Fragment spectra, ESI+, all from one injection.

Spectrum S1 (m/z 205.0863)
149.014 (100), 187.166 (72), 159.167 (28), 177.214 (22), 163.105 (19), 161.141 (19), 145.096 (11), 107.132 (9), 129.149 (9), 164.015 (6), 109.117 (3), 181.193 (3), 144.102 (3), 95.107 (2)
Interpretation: Tentative composition C12H13O3+. A better scan would help confirm this. Some main peaks are unassigned, so the spectrum may be mixed. Retention time: 12.8 min.

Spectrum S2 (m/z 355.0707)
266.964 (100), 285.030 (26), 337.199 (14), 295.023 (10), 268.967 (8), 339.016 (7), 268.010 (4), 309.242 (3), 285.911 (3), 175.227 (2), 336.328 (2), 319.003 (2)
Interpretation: Likely siloxane background ion. A better scan would help confirm this. Estimated probability 0.93. Retention time: 12.0 min.

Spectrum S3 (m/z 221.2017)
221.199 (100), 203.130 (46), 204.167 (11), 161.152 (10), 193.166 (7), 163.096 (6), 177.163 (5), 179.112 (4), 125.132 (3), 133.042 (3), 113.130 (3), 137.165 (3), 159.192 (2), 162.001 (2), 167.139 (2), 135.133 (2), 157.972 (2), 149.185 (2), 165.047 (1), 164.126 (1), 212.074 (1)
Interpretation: Tentative composition C14H25N2+. A better scan would help confirm this. Retention time: 12.8 min.

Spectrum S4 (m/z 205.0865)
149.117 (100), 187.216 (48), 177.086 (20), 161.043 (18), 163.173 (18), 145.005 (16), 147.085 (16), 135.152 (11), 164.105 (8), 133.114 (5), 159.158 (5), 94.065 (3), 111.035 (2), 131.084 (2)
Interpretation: Tentative composition C12H13O3+. A better scan would help confirm this. Some main peaks are unassigned, so the spectrum may be mixed. Retention time: 12.5 min.

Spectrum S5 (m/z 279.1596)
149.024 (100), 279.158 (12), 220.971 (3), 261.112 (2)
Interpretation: C16H23O4+; most likely C16H22O4 as [M+H]+. No structure assigned. Estimated probability 0.86. Retention time: 12.2 min.
Ranked candidates for C16H22O4 [M+H]+: Diisobutyl phthalate, CC(C)COC(=O)c1ccccc1C(=O)OCC(C)C 0.15; Octyl hydrogen phthalate, CCCCCCCCOC(=O)c1ccccc1C(=O)O 0.06; Dibutyl phthalate, CCCCOC(=O)c1ccccc1C(=O)OCCCC 0.06; something else 0.73
Peaks: 279.158 C16H23O4+ (precursor); 149.024 C8H5O3+ (loss of C8H18O)

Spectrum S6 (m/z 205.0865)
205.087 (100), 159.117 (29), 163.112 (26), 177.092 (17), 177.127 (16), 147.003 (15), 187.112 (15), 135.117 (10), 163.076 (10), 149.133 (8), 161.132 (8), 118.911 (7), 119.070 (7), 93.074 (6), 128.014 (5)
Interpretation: Tentative composition C12H13O3+. A better scan would help confirm this. Retention time: 12.6 min.

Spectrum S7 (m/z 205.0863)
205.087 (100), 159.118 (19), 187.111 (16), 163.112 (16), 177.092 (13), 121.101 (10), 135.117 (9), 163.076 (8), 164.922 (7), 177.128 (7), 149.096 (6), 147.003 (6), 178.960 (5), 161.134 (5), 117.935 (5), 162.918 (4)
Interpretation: Tentative composition C12H13O3+. A better scan would help confirm this. Retention time: 12.8 min.

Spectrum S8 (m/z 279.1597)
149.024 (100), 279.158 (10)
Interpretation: Tentatively Dibutyl phthalate, CCCCOC(=O)c1ccccc1C(=O)OCCCC or a related isomer (C16H22O4, [M+H]+). Likely class: Benzene and substituted derivatives. Estimated probability 0.51. Retention time: 12.4 min.
Ranked candidates for C16H22O4 [M+H]+: Dibutyl phthalate, CCCCOC(=O)c1ccccc1C(=O)OCCCC 0.51; Diisobutyl phthalate, CC(C)COC(=O)c1ccccc1C(=O)OCC(C)C 0.07; MEHP, CCCCC(CC)COC(=O)c1ccccc1C(=O)O 0.05; something else 0.37
Peaks: 279.158 C16H23O4+ (precursor); 149.024 C8H5O3+ (loss of C8H18O)

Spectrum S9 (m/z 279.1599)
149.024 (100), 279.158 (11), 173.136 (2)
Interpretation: C16H23O4+; most likely C16H22O4 as [M+H]+. No structure assigned. Estimated probability 0.75. Retention time: 12.5 min.
Ranked candidates for C16H22O4 [M+H]+: Dibutyl phthalate, CCCCOC(=O)c1ccccc1C(=O)OCCCC 0.26; Octyl hydrogen phthalate, CCCCCCCCOC(=O)c1ccccc1C(=O)O 0.05; Diisobutyl phthalate, CC(C)COC(=O)c1ccccc1C(=O)OCC(C)C 0.05; something else 0.64
Peaks: 279.158 C16H23O4+ (precursor); 149.024 C8H5O3+ (loss of C8H18O)

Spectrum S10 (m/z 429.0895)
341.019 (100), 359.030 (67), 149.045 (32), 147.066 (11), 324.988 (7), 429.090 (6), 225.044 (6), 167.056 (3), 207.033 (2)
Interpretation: Likely siloxane background ion. Estimated probability 0.95. Retention time: 12.0 min.

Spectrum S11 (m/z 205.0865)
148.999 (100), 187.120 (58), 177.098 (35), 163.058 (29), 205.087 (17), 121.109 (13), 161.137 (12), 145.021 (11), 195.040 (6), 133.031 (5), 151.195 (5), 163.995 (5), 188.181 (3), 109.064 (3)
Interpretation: Tentative composition C12H13O3+. A better scan would help confirm this. Some main peaks are unassigned, so the spectrum may be mixed. Retention time: 12.3 min.

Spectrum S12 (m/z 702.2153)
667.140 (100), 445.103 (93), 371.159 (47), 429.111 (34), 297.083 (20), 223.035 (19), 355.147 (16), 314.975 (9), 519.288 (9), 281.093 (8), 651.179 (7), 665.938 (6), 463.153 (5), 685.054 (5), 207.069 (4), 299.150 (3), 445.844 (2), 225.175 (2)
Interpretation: Likely siloxane background ion. A better scan would help confirm this. Estimated probability 0.93. Retention time: 11.9 min.

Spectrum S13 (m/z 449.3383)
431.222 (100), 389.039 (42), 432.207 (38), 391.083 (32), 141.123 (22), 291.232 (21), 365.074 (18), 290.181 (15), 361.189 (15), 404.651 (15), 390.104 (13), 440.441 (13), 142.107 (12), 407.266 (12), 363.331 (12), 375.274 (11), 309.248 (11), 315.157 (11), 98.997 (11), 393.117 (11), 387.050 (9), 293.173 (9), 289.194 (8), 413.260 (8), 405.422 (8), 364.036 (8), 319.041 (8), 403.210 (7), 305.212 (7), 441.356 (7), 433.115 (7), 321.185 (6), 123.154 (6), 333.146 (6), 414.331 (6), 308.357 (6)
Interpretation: Tentative composition C26H45N2O4+. A better scan would help confirm this. Retention time: 12.6 min.

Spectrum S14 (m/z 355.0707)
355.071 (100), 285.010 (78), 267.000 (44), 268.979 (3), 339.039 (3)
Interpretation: Likely siloxane background ion. Estimated probability 0.95. Retention time: 12.0 min.

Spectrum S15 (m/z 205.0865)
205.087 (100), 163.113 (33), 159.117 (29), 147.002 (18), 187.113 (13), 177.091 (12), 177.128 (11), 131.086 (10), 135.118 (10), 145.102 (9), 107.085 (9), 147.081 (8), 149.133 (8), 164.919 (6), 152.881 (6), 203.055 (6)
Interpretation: Tentative composition C12H13O3+. A better scan would help confirm this. Retention time: 12.3 min.

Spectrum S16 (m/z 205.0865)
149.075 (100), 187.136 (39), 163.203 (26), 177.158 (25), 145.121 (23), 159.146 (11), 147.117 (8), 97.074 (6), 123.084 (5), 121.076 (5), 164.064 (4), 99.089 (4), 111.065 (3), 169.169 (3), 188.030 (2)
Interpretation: Tentative composition C12H13O3+. A better scan would help confirm this. Some main peaks are unassigned, so the spectrum may be mixed. Retention time: 12.6 min.

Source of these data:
Instrument: LTQ Velos ETD
Sample: method: lipidomics LC-MS/MS positive mode; run type: blank
Title: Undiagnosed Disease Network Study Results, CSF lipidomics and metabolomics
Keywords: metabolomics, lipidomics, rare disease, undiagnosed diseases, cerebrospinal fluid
